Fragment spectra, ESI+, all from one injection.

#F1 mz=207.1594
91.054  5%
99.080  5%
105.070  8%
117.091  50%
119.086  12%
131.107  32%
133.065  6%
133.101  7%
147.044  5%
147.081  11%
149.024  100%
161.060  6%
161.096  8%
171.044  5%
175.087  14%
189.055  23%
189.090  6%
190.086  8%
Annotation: Low-mass fragments fit 131.107 C7H15O2+, 117.091 C6H13O2+. It comes off at 4.5 min.

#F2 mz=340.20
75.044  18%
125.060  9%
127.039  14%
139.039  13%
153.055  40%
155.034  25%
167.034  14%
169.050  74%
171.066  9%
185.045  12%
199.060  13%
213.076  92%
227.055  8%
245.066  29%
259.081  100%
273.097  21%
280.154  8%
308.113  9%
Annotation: Low-mass fragments fit 139.039 C7H7O3+, 127.039 C6H7O3+, 125.060 C7H9O2+, 75.044 C3H7O2+. It comes off at 4.4 min.

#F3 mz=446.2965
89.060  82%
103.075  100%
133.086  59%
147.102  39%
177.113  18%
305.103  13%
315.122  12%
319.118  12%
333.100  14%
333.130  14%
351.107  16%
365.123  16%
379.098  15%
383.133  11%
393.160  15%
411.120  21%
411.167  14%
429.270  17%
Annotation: Low-mass fragments fit 147.102 C7H15O3+, 133.086 C6H13O3+, 103.075 C5H11O2+, 89.060 C4H9O2+. Commonly read as 133.086 (polyethylene glycol unit), 89.060 (polyethylene glycol unit), though other structures fit. It comes off at 4.5 min.

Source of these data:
Source given for the study: environmental samples
Acquired on: Q Exactive
Sample: material: reef seawater dissolved organic matter (PPL extract); extract: solid-phase extraction (PPL); setting: coral reef, Moorea
Title: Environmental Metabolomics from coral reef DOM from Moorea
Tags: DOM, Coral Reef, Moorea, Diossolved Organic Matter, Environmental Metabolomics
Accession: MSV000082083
